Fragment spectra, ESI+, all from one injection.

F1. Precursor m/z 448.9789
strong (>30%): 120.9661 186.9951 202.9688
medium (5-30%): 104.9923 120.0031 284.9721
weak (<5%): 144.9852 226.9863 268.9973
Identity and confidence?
Likely inorganic or metal-containing ion. RT = 3.3 min

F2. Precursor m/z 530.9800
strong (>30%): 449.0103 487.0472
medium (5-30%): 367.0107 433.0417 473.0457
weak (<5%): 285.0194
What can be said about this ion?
Likely inorganic or metal-containing ion. This scan alone may not settle the call. RT = 3.3 min

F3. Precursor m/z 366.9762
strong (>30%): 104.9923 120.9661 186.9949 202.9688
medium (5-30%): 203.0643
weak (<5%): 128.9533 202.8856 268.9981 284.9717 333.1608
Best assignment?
Reads as salt cluster ion (C6H12O10PNa4+). RT = 3.3 min

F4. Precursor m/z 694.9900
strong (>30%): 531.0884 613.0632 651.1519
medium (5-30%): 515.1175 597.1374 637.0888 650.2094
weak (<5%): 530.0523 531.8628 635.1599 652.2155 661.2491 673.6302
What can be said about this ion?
Likely inorganic or metal-containing ion. This scan alone may not settle the call. RT = 3.3 min

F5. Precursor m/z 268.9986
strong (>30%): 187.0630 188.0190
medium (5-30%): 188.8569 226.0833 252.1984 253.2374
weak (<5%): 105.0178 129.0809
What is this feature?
Reads as salt cluster ion (C6H9O6Na4+). This scan alone may not settle the call. RT = 3.4 min

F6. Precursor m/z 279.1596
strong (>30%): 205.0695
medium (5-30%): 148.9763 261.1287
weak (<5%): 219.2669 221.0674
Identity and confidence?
The ion is C16H23O4+. This scan alone may not settle the call. Much of the strong signal is not assigned to this ion. RT = 3.5 min

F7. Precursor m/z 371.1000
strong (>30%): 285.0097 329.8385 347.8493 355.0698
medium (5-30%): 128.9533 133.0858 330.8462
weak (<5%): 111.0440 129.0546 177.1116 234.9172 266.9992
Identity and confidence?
Likely siloxane background ion. RT = 3.6 min

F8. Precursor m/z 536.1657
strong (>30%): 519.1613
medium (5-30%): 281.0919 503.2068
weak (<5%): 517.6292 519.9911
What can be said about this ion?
Likely siloxane background ion. This scan alone may not settle the call. RT = 3.6 min

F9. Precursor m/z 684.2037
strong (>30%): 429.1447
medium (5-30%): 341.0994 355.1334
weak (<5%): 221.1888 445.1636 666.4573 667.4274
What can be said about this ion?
Likely siloxane background ion. This scan alone may not settle the call. RT = 3.6 min

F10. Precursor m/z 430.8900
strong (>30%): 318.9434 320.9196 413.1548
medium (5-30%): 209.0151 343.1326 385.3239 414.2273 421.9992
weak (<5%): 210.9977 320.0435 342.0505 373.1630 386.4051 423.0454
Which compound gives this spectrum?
Likely inorganic or metal-containing ion. This scan alone may not settle the call. RT = 3.7 min

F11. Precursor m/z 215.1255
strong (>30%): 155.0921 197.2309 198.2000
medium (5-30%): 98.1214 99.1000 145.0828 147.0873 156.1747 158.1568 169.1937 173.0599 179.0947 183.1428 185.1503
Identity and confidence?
Low-mass fragments fit 155.0921 C6H11N4O+. No confident formula. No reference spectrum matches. RT = 3.7 min

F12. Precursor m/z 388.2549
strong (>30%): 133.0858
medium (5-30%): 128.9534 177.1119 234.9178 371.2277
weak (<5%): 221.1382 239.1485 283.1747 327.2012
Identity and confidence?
[M+NH4]+ of C16H34O9; probably Octaethylene glycol, OCCOCCOCCOCCOCCOCCOCCOCCO or a near isomer. RT = 3.7 min.
Structure candidates for C16H34O9 [M+NH4]+, most likely first: Octaethylene glycol, OCCOCCOCCOCCOCCOCCOCCOCCO, p=0.46; none of these, p=0.54
Fragment ions: 133.0858 = C6H13O3+; 177.1119 = C8H17O4+; 371.2277 = C16H35O9+ (loss of NH3)

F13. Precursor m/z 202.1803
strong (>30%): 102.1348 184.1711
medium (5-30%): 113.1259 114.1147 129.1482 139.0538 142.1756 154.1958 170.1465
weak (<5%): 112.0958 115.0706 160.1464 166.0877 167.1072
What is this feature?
The ion is C11H24NO2+. Much of the strong signal is not assigned to this ion. RT = 3.9 min

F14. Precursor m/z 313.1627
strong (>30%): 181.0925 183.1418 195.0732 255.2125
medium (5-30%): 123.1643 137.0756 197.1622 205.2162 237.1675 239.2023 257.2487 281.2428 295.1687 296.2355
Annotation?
Tentative composition C14H26NaO6+. This scan alone may not settle the call. Much of the strong signal is not assigned to this ion. RT = 4.0 min

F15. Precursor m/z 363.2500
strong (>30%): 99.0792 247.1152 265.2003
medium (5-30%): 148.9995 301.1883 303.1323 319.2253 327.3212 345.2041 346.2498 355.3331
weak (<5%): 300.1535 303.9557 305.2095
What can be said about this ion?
Tentative composition C20H36NaO4+. This scan alone may not settle the call. Much of the strong signal is not assigned to this ion. RT = 4.4 min

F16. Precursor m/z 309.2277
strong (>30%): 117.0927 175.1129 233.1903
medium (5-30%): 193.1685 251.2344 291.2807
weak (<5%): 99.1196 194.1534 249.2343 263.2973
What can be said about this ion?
The ion is C15H33O6+. This scan alone may not settle the call. Much of the strong signal is not assigned to this ion. RT = 4.6 min

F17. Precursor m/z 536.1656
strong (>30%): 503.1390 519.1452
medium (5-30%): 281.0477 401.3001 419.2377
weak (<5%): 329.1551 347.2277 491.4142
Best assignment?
Likely siloxane background ion. This scan alone may not settle the call. RT = 4.7 min

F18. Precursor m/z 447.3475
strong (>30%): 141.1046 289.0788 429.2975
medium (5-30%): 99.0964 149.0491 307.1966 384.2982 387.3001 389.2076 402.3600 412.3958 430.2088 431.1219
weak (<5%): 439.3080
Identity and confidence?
Tentative composition C28H47O4+. This scan alone may not settle the call. Much of the strong signal is not assigned to this ion. RT = 4.8 min

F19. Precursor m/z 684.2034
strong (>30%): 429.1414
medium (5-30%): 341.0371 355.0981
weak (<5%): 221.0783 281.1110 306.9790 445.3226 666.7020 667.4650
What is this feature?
Likely siloxane background ion. This scan alone may not settle the call. RT = 4.8 min

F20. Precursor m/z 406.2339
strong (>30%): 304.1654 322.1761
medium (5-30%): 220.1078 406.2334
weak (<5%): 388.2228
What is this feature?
Ranked ion formulas (unconfirmed): C21H32N3O5+ 0.54. The first would be C21H31N3O5 as [M+H]+. Assuming C21H32N3O5+: assigned ions: 322.1761 C16H24N3O4+, 304.1654 C16H22N3O3+, 220.1078 C11H14N3O2+. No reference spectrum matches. RT = 4.9 min

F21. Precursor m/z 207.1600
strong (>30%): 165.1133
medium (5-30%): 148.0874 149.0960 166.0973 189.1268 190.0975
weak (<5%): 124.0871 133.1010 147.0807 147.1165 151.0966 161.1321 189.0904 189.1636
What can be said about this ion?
Precursor loses C3H6 to 165.1133. Ranked ion formulas (unconfirmed): C11H19N4+ 0.40. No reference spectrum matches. RT = 4.9 min

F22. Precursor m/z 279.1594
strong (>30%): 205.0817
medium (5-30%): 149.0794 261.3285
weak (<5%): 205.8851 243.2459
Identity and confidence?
The ion is C16H23O4+. This scan alone may not settle the call. Much of the strong signal is not assigned to this ion. RT = 5.0 min

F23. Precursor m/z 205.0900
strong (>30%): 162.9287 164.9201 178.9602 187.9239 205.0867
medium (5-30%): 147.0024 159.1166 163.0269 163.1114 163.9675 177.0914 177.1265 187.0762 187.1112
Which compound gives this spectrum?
Low-mass fragments fit 159.1166 C12H15+. No confident formula. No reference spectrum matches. RT = 5.2 min

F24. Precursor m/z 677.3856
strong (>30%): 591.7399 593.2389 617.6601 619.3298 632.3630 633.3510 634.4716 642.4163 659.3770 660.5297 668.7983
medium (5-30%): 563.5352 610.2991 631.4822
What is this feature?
Precursor loses H2O to 659.3770, CH3NO to 632.3630. No confident formula. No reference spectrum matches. RT = 5.7 min

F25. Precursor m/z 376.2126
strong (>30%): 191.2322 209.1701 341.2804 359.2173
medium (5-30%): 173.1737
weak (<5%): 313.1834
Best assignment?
The ion is C21H30NO5+. This scan alone may not settle the call. Much of the strong signal is not assigned to this ion. RT = 5.7 min

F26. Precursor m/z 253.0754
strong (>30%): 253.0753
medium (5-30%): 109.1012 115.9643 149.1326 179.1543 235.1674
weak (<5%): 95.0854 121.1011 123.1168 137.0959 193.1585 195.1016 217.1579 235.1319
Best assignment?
Low-mass fragments fit 121.1011 C9H13+, 109.1012 C8H13+, 95.0854 C7H11+. No confident formula. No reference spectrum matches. RT = 5.8 min

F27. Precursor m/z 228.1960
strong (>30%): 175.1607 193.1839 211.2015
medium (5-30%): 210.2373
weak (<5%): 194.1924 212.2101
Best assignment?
The ion is C13H26NO2+. This scan alone may not settle the call. Much of the strong signal is not assigned to this ion. RT = 5.8 min

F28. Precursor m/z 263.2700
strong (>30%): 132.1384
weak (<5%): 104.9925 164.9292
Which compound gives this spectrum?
Tentative composition C14H35N2O2+. RT = 5.9 min.
Fragment ions: 132.1384 = C7H18NO+

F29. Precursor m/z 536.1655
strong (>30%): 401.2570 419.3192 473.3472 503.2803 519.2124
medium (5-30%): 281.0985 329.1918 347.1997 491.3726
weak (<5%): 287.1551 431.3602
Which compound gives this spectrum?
Likely siloxane background ion. This scan alone may not settle the call. RT = 5.9 min

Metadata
Organism: Mus musculus; MERS coronavirus
MS platform: LTQ Orbitrap Velos
Study design: Lipidomics of lungs from hDPP4 transgenic mice infected with mouse-adapted icMERS-CoV at two doses, compared with mock-infected controls, sampled on days 2, 4 and 7. The study is part of a multi-omics compendium of host responses to viral infection.
Preparation in this study: MPLEx chloroform/methanol extraction of lung homogenate; lipid (organic) phase analysed by LC-MS/MS on an LTQ Orbitrap Velos, positive mode, HSS T3 column.
Sample: method: lipidomics LC-MS/MS positive mode, LTQ Orbitrap Velos, HSS T3; time: day 7; dose: 5x10^4 pfu; treatment: icMERS-CoV MA1 infection, 5x10^4 pfu; strain: C57BL/6J-hDPP4; material: lung
Data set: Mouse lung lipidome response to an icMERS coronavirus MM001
